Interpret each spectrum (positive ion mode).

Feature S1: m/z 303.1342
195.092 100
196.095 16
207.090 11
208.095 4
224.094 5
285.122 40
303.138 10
Tentatively Aspergillspin B, OCC(O)C(O)CC(O)c1nccc2c1[nH]c1ccccc12 (C16H18N2O4, [M+H]+). Likely class: Harmala alkaloids. Retention 164 s.
Structure candidates for C16H18N2O4 [M+H]+, most likely first: 0.63 Aspergillspin B, OCC(O)C(O)CC(O)c1nccc2c1[nH]c1ccccc12 | 0.37 something else
Assigned peaks: 195.092 = C13H11N2+ | 224.094 = C11H14NO4+ (loss of C5H5N) | 303.138 = C16H19N2O4+ (precursor)

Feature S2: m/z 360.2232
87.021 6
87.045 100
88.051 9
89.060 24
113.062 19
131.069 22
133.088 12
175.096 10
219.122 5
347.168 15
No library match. Formula: undetermined. Fragments with one fitting formula: 89.060 C4H9O2+, 87.045 C4H7O2+. Commonly read as 89.060 (polyethylene glycol unit), though other structures fit. Retention 164 s.

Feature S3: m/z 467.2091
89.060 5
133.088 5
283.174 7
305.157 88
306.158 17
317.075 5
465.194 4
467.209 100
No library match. Formula: undetermined. Precursor loses C6H10O5 to 305.157. Fragments with one fitting formula: 89.060 C4H9O2+. Retention 169 s.

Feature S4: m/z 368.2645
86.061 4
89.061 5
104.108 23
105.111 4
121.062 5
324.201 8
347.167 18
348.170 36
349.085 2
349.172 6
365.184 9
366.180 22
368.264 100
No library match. Formula: undetermined. Fragments with one fitting formula: 104.108 C5H14NO+, 89.061 C4H9O2+, 86.061 C4H8NO+. Commonly read as 104.108 (choline), 89.061 (polyethylene glycol unit), though other structures fit. Retention 171 s.

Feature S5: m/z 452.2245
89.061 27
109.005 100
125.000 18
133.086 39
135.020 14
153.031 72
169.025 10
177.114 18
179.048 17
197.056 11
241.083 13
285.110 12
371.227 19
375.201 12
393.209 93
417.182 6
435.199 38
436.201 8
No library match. Formula candidates: C22H34N3O5S+ (score 0.14, explains 96%). Precursor loses NH3 to 435.199. Fragments with one fitting formula: 89.061 C4H9O2+. Commonly read as 89.061 (polyethylene glycol unit), though other structures fit. Retention 174 s.

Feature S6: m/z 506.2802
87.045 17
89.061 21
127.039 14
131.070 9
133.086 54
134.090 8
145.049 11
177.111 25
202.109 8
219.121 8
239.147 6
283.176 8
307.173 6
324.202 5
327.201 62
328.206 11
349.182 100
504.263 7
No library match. Formula: undetermined. Fragments with one fitting formula: 89.061 C4H9O2+, 87.045 C4H7O2+. Commonly read as 89.061 (polyethylene glycol unit), though other structures fit. Retention 178 s.

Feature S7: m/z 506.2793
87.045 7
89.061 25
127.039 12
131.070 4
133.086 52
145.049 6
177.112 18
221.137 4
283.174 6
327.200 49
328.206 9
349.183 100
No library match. Formula: undetermined. Fragments with one fitting formula: 89.061 C4H9O2+, 87.045 C4H7O2+. Commonly read as 89.061 (polyethylene glycol unit), though other structures fit. Retention 179 s.

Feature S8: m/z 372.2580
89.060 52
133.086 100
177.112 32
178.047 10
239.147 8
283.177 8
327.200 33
Ion C16H38NO8+, likely [M+NH4]+ of C16H34O8; structure open. Retention 183 s.
Structure candidates for C16H34O8 [M+NH4]+, most likely first: 0.30 CCOCCOCCOCCOCCOCCOCCOCCO | 0.05 CCC(O)COCCOCCOCCOCCOCCOCCO | 0.65 something else
Assigned peaks: 89.060 = C4H9O2+ | 133.086 = C6H13O3+ | 177.112 = C8H17O4+ | 283.177 = C12H27O7+ (loss of C4H11NO) | 327.200 = C14H31O8+ (loss of C2H7N)

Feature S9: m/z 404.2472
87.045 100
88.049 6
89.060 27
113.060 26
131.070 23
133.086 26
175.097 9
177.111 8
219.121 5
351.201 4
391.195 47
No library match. Formula: undetermined. Fragments with one fitting formula: 89.060 C4H9O2+, 87.045 C4H7O2+. Commonly read as 89.060 (polyethylene glycol unit), though other structures fit. Retention 189 s.

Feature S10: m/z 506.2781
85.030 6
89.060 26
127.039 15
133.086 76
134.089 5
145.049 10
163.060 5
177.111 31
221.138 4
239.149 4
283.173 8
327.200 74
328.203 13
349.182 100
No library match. Formula: undetermined. Fragments with one fitting formula: 89.060 C4H9O2+, 85.030 C4H5O2+. Commonly read as 89.060 (polyethylene glycol unit), though other structures fit. Retention 189 s.

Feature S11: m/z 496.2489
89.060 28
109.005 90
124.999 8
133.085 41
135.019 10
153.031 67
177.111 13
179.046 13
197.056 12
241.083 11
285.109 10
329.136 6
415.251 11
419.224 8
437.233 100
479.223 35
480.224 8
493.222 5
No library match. Formula candidates: C24H38N3O6S+ (score 0.32, explains 94%). Precursor loses NH3 to 479.223. Fragments with one fitting formula: 89.060 C4H9O2+. Commonly read as 89.060 (polyethylene glycol unit), though other structures fit. Retention 192 s.

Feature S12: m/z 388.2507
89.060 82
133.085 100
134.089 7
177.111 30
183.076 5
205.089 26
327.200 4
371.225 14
[M+NH4]+ of C16H34O9, probably Octaethylene glycol, OCCOCCOCCOCCOCCOCCOCCOCCO. A better scan would help confirm this. Retention 200 s.
Structure candidates for C16H34O9 [M+NH4]+, most likely first: 0.82 Octaethylene glycol, OCCOCCOCCOCCOCCOCCOCCOCCO | 0.18 something else
Assigned peaks: 89.060 = C4H9O2+ (piece *CCOCCO) | 133.085 = C6H13O3+ (piece *CCOCCOCCO) | 327.200 = C14H31O8+ (piece *OCCOCCOCCOCCOCCOCCOCCO)

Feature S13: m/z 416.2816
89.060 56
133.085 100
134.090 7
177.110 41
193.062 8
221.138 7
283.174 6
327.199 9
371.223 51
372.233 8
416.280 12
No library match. Formula: undetermined. Precursor loses C2H7N to 371.223. Fragments with one fitting formula: 89.060 C4H9O2+. Commonly read as 89.060 (polyethylene glycol unit), though other structures fit. Retention 200 s.

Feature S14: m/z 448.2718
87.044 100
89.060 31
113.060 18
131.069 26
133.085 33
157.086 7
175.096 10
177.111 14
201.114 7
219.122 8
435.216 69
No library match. Formula: undetermined. Fragments with one fitting formula: 89.060 C4H9O2+, 87.044 C4H7O2+. Commonly read as 89.060 (polyethylene glycol unit), though other structures fit. Retention 203 s.

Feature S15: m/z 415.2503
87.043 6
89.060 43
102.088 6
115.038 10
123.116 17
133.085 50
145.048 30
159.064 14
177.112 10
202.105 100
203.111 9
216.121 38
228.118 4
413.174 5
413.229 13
Composition C18H39O10+; not identified further. Retention 207 s.

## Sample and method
Source given for the study: food metagenome
Mass spectrometer: maXis
Extract: ethanol
Method: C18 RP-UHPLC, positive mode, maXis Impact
Project: GFOP - Food - Plate8 normalLQ
Accession: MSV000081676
